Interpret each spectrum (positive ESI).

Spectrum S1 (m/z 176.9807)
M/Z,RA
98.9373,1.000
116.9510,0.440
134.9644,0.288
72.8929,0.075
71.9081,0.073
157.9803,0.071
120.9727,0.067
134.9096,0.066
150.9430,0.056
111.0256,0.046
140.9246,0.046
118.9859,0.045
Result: Likely inorganic or metal-containing ion. RT 10 s.

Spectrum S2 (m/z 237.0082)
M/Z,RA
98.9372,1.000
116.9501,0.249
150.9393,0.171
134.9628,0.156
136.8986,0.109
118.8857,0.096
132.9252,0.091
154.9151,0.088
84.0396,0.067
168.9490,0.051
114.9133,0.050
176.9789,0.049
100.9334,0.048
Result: Likely inorganic or metal-containing ion. RT 13 s.

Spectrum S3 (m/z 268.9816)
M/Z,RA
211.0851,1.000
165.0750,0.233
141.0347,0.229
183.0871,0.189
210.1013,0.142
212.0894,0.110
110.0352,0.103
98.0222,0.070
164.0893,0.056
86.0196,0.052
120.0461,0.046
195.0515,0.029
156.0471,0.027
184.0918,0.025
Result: Likely inorganic or metal-containing ion. This scan alone may not settle the call. RT 15 s.

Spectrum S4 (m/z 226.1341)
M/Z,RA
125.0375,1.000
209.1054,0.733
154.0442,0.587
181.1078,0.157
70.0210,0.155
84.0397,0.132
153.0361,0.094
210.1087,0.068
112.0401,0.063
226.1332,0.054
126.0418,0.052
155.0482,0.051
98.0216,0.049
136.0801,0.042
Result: Ion formula probably C14H16N3+. This scan alone may not settle the call. RT 21 s.

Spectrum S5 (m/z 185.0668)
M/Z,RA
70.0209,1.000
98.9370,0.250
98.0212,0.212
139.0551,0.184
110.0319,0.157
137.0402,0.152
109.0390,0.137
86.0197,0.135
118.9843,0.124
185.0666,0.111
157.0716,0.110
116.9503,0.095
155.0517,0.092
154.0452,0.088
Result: Precursor loses CO to 157.0716. Low-mass fragments fit 109.0390 C5H5N2O+. RT 21 s.

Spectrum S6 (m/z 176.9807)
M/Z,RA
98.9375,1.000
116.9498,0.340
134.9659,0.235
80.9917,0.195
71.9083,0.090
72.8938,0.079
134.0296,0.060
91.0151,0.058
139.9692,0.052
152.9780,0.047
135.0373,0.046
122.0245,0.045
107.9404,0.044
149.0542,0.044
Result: Likely inorganic or metal-containing ion. RT 36 s.

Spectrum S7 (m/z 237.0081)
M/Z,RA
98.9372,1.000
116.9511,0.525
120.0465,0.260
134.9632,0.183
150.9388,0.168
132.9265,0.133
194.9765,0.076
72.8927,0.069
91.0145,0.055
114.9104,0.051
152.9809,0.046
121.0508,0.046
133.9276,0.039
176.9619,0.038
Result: Likely inorganic or metal-containing ion. RT 64 s.

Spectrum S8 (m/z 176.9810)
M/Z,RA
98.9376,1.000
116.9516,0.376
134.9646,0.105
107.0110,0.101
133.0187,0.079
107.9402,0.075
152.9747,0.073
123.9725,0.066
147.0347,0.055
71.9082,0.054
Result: Likely inorganic or metal-containing ion. RT 87 s.

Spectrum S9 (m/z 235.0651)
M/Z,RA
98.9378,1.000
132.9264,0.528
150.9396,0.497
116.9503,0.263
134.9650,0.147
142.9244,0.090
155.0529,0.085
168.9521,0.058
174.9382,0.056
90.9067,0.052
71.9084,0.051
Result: Likely inorganic or metal-containing ion. RT 100 s.

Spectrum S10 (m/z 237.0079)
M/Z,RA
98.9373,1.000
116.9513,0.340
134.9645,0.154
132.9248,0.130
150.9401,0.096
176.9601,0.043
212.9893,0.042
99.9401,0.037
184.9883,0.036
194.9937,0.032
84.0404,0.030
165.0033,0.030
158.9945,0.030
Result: Likely inorganic or metal-containing ion. RT 104 s.

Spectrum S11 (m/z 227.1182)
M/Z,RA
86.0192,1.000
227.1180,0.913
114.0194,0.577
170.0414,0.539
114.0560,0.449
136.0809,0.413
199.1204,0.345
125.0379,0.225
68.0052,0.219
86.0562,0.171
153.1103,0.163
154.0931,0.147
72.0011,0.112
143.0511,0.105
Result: Unknown. RT 108 s.

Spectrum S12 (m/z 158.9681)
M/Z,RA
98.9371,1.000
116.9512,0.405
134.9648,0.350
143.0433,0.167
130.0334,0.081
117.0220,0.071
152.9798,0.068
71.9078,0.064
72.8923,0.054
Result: Likely inorganic or metal-containing ion. RT 118 s.

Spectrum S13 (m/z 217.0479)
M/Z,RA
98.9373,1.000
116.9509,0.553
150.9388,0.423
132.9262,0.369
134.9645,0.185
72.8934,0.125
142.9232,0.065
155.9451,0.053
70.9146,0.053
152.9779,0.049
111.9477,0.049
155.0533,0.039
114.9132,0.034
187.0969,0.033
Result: Likely inorganic or metal-containing ion. RT 118 s.

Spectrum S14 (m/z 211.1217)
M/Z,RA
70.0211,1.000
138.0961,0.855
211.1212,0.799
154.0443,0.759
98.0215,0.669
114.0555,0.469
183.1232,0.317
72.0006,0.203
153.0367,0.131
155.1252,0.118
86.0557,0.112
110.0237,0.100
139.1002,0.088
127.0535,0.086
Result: Low-mass fragments fit 127.0535 C10H7+. RT 159 s.

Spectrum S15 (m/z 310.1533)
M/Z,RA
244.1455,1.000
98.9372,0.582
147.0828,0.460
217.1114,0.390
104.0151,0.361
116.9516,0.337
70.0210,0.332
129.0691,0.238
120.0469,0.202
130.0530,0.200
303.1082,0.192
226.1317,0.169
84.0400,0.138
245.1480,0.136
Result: Low-mass fragments fit 129.0691 C10H9+. RT 160 s.

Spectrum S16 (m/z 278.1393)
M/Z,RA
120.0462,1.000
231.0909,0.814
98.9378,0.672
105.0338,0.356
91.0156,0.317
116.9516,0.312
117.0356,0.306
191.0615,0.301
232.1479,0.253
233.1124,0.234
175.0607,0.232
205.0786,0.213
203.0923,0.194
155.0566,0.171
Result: Unassigned. RT 183 s.

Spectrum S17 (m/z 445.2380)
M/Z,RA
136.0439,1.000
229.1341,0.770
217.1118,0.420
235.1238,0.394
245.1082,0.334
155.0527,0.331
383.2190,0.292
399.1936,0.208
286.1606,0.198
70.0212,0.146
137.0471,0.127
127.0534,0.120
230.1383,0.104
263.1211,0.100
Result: Probably not a sample metabolite as such: magnesium adduct ion, MgC17H38N2O8Na+. RT 203 s.

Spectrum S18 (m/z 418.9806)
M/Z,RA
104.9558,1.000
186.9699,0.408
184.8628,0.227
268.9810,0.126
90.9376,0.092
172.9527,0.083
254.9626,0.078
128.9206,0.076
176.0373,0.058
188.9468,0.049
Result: Likely inorganic or metal-containing ion. RT 385 s.

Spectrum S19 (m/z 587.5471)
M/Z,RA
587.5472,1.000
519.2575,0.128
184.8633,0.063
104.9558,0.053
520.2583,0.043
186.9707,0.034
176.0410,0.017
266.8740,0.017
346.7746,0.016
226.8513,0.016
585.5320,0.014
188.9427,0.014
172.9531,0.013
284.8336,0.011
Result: Likely inorganic or metal-containing ion. This scan alone may not settle the call. RT 415 s.

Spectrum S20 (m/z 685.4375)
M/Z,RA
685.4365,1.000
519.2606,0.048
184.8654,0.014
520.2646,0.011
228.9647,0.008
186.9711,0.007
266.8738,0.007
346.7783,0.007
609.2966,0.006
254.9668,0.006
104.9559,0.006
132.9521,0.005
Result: Ion formula probably C42H63NaO4P+. Another ion of the same compound would help confirm this. RT 437 s.

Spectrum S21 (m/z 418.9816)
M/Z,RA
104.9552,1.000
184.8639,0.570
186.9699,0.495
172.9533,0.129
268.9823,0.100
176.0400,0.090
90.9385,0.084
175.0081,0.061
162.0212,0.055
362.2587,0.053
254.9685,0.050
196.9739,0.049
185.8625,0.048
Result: Likely inorganic or metal-containing ion. RT 445 s.

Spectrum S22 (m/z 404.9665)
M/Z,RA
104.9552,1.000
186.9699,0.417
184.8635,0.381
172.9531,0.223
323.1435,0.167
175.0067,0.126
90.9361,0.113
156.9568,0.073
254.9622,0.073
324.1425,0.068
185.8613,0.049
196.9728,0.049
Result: Likely inorganic or metal-containing ion. RT 445 s.

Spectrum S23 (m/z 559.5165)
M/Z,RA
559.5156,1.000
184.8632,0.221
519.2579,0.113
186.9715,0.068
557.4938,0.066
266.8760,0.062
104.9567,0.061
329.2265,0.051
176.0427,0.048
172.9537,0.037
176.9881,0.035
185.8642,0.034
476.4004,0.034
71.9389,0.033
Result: Likely inorganic or metal-containing ion. RT 450 s.

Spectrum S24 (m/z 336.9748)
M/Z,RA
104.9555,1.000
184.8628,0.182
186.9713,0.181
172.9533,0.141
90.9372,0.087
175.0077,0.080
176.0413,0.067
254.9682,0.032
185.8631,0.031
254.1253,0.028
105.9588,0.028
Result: Likely inorganic or metal-containing ion. RT 451 s.

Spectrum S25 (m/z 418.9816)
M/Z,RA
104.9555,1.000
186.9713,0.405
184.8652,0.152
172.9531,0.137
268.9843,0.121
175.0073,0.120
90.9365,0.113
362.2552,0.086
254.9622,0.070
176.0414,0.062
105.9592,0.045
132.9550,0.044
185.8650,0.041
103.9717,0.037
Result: Likely inorganic or metal-containing ion. RT 483 s.

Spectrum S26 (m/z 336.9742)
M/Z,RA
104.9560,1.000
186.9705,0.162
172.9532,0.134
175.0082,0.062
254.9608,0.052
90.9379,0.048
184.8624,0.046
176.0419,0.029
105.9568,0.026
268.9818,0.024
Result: Likely inorganic or metal-containing ion. RT 485 s.

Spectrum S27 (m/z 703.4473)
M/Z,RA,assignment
495.2601,1.000,
551.3254,0.821,C32H49NaO4P+
607.3928,0.598,C38H56O4P+
663.4540,0.294,
439.1979,0.165,
104.9547,0.104,
701.4012,0.102,
496.2706,0.096,
552.3220,0.089,
254.9624,0.067,
172.9520,0.065,
186.9721,0.064,
196.9681,0.064,
176.0392,0.054,
Result: Ion formula probably C42H65NaO5P+. RT 509 s.

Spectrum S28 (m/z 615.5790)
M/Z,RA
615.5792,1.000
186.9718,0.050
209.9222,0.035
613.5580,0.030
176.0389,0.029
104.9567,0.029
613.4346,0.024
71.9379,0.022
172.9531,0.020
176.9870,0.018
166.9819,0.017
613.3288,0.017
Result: Likely inorganic or metal-containing ion. This scan alone may not settle the call. RT 524 s.

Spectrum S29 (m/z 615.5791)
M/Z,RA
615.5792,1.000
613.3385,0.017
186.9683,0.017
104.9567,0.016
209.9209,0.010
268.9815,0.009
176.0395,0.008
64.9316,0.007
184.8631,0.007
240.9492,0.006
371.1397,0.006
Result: Likely inorganic or metal-containing ion. RT 544 s.

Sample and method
Source: Paenibacillus
Instrument: impact HD
Medium: BHI
Treatment: coffee extract
Time: 96 h
Material: bacterial culture extract
Dataset: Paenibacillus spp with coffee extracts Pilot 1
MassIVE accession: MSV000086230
